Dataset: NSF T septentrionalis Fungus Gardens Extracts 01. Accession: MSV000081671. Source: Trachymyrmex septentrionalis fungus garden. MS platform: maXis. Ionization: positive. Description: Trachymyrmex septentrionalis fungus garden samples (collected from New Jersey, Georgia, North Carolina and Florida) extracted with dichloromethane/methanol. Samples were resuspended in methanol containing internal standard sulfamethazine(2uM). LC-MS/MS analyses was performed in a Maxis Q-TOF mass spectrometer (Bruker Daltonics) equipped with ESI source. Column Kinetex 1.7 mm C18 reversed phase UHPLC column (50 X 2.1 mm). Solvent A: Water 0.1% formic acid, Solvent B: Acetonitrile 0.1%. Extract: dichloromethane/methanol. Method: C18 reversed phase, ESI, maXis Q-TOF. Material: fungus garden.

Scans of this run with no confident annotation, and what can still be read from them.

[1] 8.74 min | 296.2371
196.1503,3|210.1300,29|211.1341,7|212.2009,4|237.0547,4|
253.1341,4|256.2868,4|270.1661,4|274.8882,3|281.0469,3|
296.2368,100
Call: Ion formula C21H30N+; adduct and structure open. This scan alone may not settle the call.

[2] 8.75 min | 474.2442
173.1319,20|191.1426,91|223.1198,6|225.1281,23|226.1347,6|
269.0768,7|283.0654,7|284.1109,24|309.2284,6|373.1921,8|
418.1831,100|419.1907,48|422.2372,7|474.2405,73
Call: Formula candidates: C21H36N3O9+, score 0.21. Neutral losses: C4H8 to 418.1831.

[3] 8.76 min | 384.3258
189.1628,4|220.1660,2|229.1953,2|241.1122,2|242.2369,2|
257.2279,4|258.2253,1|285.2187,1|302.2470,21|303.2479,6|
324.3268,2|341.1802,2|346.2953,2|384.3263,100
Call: Best ion formula, uncertain: C26H42NO+.
Peak assignments: 189.1628 C14H21+ (C12H21NO lost); 229.1953 C17H25+ (C9H17NO lost); 302.2470 C20H32NO+ (C6H10 lost); 384.3263 C26H42NO+ precursor
Candidates for C26H41NO [M+H]+, with the chance of each: 0.08 C=CC1(C)CCC=C2C1CCC1C(C)(C(=O)NC3CCCCC3)CCCC21C; 0.07 C=CC1(C)CC=C2C(CCC3C(C)(C(=O)NC4CCCCC4)CCCC23C)C1; 0.85 none of these

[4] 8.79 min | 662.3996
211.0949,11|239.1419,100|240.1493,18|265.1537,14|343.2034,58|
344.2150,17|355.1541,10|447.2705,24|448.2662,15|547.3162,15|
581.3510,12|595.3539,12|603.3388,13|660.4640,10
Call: Tentatively Enniatin B, CC(C)C1OC(=O)C(C(C)C)N(C)C(=O)C(C(C)C)OC(=O)C(C(C)C)N(C)C(=O)C(C(C)C)OC(=O)C(C(C)C)N(C)C1=O (C33H57N3O9, [M+Na]+). This scan alone may not settle the call.
Peak assignments: 239.1419 C17H19O+; 240.1493 C15H18N3+; 265.1537 C14H21N2O3+; 344.2150 C14H31N3NaO5+; 355.1541 C21H23O5+; 581.3510 C29H52NNaO9+•; 595.3539 C29H52N2NaO9+ (C4H5N lost); 603.3388 C31H50NNaO9+•
Candidates for C33H57N3O9 [M+Na]+, with the chance of each: 0.53 Enniatin B, CC(C)C1OC(=O)C(C(C)C)N(C)C(=O)C(C(C)C)OC(=O)C(C(C)C)N(C)C(=O)C(C(C)C)OC(=O)C(C(C)C)N(C)C1=O; 0.03 Verticilide B1, CCCCCC1OC(=O)C(C)N(C)C(=O)C(CCCCC)OC(=O)C(C)N(C)C(=O)C(CCCCC)OC(=O)C(C)N(C)C1=O; 0.44 none of these

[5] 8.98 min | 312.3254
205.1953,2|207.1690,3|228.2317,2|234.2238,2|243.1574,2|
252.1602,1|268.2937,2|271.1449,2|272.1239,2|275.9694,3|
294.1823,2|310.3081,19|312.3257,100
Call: Ion formula C20H42NO+; adduct and structure open. This scan alone may not settle the call.

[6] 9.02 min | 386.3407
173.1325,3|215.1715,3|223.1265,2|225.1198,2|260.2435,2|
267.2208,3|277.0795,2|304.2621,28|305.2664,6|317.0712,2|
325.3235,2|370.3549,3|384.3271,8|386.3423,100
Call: Best ion formula, uncertain: C26H44NO+. This scan alone may not settle the call.
Peak assignments: 173.1325 C13H17+; 304.2621 C20H34NO+ (C6H10 lost); 386.3423 C26H44NO+ precursor

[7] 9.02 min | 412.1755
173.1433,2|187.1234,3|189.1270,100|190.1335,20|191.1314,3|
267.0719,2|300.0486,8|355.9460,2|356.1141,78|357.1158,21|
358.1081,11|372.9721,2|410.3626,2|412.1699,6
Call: Likely metal adduct ion.

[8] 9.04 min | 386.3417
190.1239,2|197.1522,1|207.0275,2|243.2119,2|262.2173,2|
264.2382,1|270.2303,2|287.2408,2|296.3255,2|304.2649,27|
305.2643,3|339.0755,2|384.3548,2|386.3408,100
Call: Best ion formula, uncertain: C26H44NO+. This scan alone may not settle the call.

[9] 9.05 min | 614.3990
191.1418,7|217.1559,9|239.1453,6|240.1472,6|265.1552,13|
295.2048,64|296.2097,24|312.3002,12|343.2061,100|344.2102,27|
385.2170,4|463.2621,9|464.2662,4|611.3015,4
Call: Best ion formula, uncertain: C43H52NO2+.
Peak assignments: 295.2048 C21H27O+; 343.2061 C25H27O+; 385.2170 C27H29O2+; 463.2621 C33H35O2+ (C10H17N lost)

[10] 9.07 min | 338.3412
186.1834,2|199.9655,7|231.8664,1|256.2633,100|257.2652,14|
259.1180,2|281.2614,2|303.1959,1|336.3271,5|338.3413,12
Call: Ion formula C22H44NO+; adduct and structure open. This scan alone may not settle the call.
Peak assignments: 256.2633 C16H34NO+ (C6H10 lost); 338.3413 C22H44NO+ precursor
Candidates for C22H43NO [M+H]+, with the chance of each: 0.34 N-cyclohexylhexadecanamide, CCCCCCCCCCCCCCCC(=O)NC1CCCCC1; 0.66 none of these

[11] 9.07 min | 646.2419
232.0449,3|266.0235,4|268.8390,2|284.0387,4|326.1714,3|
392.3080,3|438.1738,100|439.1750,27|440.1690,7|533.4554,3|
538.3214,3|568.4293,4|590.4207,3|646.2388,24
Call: Formula candidates: C31H40N3O10S+, score 0.11.

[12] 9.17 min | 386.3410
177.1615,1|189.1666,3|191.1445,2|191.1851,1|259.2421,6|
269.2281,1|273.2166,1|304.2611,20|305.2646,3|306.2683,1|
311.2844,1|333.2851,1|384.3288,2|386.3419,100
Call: Best ion formula, uncertain: C26H44NO+.

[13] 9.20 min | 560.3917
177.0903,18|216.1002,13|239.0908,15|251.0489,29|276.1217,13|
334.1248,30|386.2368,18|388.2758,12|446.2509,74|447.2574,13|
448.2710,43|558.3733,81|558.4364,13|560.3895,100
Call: Best ion formula, uncertain: C31H55NNaO6+. This scan alone may not settle the call.

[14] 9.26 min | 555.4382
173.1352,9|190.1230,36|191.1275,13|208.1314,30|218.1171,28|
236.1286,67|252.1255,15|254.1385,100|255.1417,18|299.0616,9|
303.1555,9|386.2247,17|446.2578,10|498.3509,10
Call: Ion C31H59N2O6+, likely [M+NH4]+ of C31H55NO6; structure open. Another ion of the same compound would help confirm this.
Peak assignments: 190.1230 C12H16NO+; 218.1171 C13H16NO2+; 236.1286 C13H18NO3+; 254.1385 C13H20NO4+; 303.1555 C13H23N2O6+

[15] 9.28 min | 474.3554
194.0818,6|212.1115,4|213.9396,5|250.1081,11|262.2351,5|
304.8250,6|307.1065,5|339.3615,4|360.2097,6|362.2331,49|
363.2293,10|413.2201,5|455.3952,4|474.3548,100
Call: Best ion formula, uncertain: C29H48NO4+. This scan alone may not settle the call.
Peak assignments: 194.0818 C10H12NO3+; 250.1081 C13H16NO4+; 362.2331 C21H32NO4+ (C8H16 lost); 474.3548 C29H48NO4+ precursor

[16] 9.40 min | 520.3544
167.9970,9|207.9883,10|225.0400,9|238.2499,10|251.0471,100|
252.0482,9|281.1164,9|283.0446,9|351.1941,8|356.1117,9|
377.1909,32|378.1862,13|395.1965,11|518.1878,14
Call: Ion C30H51NO4P+, likely [M+NH4]+ of C30H47O4P; structure open. Likely class: Organic phosphoric acids and derivatives.
Peak assignments: 251.0471 C12H12O4P+
Candidates for C30H47O4P [M+NH4]+, with the chance of each: 0.38 bis(4-nonylphenyl) hydrogen phosphate, CCCCCCCCCc1ccc(OP(=O)(O)Oc2ccc(CCCCCCCCC)cc2)cc1; 0.08 bis(2-nonylphenyl) hydrogen phosphate, CCCCCCCCCc1ccccc1OP(=O)(O)Oc1ccccc1CCCCCCCCC; 0.54 none of these

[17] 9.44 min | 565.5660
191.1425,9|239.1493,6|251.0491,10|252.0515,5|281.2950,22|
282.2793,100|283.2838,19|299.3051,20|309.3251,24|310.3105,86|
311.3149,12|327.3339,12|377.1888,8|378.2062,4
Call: Likely N-[2-(hexadecanoylamino)ethyl]octadecanamide, CCCCCCCCCCCCCCCCCC(=O)NCCNC(=O)CCCCCCCCCCCCCCC or a close isomer (C36H72N2O2, [M+H]+).
Peak assignments: 191.1425 C13H19O+; 281.2950 C18H37N2+; 282.2793 C18H36NO+; 299.3051 C18H39N2O+; 309.3251 C20H41N2+; 310.3105 C20H40NO+
Candidates for C36H72N2O2 [M+H]+, with the chance of each: 0.71 N-[2-(hexadecanoylamino)ethyl]octadecanamide, CCCCCCCCCCCCCCCCCC(=O)NCCNC(=O)CCCCCCCCCCCCCCC; 0.29 none of these

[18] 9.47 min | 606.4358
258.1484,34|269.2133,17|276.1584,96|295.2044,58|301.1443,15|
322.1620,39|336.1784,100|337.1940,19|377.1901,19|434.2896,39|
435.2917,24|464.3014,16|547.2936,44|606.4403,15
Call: Best ion formula, uncertain: C35H60NO7+.

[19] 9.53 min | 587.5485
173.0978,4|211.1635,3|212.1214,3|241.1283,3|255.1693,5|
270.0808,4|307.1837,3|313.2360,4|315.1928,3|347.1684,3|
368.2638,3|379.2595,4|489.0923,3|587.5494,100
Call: Ion formula C36H72N2NaO2+; adduct and structure open. Another ion of the same compound would help confirm this.

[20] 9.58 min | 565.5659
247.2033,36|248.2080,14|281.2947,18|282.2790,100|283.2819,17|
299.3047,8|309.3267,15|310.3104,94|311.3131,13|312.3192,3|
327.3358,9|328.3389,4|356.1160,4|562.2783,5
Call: Likely N-[2-(hexadecanoylamino)ethyl]octadecanamide, CCCCCCCCCCCCCCCCCC(=O)NCCNC(=O)CCCCCCCCCCCCCCC or a close isomer (C36H72N2O2, [M+H]+).
Peak assignments: 281.2947 C18H37N2+; 282.2790 C18H36NO+; 299.3047 C18H39N2O+; 309.3267 C20H41N2+; 310.3104 C20H40NO+; 327.3358 C20H43N2O+
Candidates for C36H72N2O2 [M+H]+, with the chance of each: 0.77 N-[2-(hexadecanoylamino)ethyl]octadecanamide, CCCCCCCCCCCCCCCCCC(=O)NCCNC(=O)CCCCCCCCCCCCCCC; 0.23 none of these

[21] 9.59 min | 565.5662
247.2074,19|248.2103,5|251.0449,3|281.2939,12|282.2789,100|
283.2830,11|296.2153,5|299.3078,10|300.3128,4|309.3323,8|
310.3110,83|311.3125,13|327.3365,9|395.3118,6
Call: Best ion formula, uncertain: C36H73N2O2+.
Peak assignments: 281.2939 C18H37N2+; 282.2789 C18H36NO+; 310.3110 C20H40NO+; 327.3365 C20H43N2O+
Candidates for C36H72N2O2 [M+H]+, with the chance of each: 0.19 N-[2-(hexadecanoylamino)ethyl]octadecanamide, CCCCCCCCCCCCCCCCCC(=O)NCCNC(=O)CCCCCCCCCCCCCCC; 0.11 N-[4-(hexadecanoylamino)butyl]hexadecanamide, CCCCCCCCCCCCCCCC(=O)NCCCCNC(=O)CCCCCCCCCCCCCCC; 0.70 none of these

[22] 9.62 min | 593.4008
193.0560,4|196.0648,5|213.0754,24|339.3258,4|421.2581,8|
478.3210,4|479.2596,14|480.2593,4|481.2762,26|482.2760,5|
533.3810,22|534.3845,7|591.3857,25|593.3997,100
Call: Ion C32H58NaO8+, likely [M+Na]+ of C32H58O8; structure open.
Peak assignments: 213.0754 C10H13O5+; 339.3258 C22H43O2+; 479.2596 C24H40NaO8+ (C8H18 lost); 481.2762 C24H42NaO8+ (C8H16 lost); 533.3810 C30H54NaO6+ (C2H4O2 lost); 593.3997 C32H58NaO8+ precursor
Candidates for C32H58O8 [M+Na]+, with the chance of each: 0.48 tris(2-ethylhexyl) 2-acetyloxypropane-1,2,3-tricarboxylate, CCCCC(CC)COC(=O)CC(CC(=O)OCC(CC)CCCC)(OC(C)=O)C(=O)OCC(CC)CCCC; 0.03 CC(=O)OC(CC(=O)OCCCCCC(C)C)(CC(=O)OCCCCCC(C)C)C(=O)OCCCCCC(C)C; 0.49 none of these

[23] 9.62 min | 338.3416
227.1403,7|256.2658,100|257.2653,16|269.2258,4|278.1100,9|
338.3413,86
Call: Best ion formula, uncertain: C22H44NO+.

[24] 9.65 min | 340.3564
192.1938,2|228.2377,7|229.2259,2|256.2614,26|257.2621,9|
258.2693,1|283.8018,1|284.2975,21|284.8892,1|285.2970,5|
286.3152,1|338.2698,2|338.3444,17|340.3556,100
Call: Best ion formula, uncertain: C22H46NO+. This scan alone may not settle the call.

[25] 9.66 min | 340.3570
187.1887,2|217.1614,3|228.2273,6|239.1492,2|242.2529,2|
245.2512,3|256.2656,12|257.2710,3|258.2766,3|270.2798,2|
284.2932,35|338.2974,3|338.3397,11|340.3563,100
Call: Ion formula C22H46NO+; adduct and structure open. This scan alone may not settle the call.
Peak assignments: 270.2798 C17H36NO+ (C5H10 lost); 284.2932 C18H38NO+ (C4H8 lost); 340.3563 C22H46NO+ precursor

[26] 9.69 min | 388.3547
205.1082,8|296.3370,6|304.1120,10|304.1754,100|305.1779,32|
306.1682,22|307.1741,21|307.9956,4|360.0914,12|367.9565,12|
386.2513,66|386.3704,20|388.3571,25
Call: Best ion formula, uncertain: C26H46NO+. This scan alone may not settle the call. Some main peaks are unassigned, so the spectrum may be mixed.

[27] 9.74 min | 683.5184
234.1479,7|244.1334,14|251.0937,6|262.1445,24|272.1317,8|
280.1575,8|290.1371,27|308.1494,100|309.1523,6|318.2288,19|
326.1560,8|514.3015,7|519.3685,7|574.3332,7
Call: Best ion formula, uncertain: C38H71N2O8+. Another ion of the same compound would help confirm this.
Peak assignments: 234.1479 C14H20NO2+; 244.1334 C15H18NO2+; 262.1445 C15H20NO3+; 290.1371 C16H20NO4+; 308.1494 C16H22NO5+; 318.2288 C19H30N2O2+•

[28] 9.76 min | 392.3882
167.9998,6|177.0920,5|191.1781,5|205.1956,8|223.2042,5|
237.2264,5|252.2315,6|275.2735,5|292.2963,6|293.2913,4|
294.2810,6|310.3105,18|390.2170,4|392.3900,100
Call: Best ion formula, uncertain: C26H50NO+.

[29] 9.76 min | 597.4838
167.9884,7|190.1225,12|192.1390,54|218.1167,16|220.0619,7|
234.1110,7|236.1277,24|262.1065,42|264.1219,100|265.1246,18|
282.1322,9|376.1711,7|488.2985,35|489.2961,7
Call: Best ion formula, uncertain: C34H65N2O6+. Another ion of the same compound would help confirm this.
Peak assignments: 190.1225 C12H16NO+; 192.1390 C12H18NO+; 218.1167 C13H16NO2+; 236.1277 C13H18NO3+; 262.1065 C14H16NO4+; 264.1219 C14H18NO4+; 282.1322 C14H20NO5+
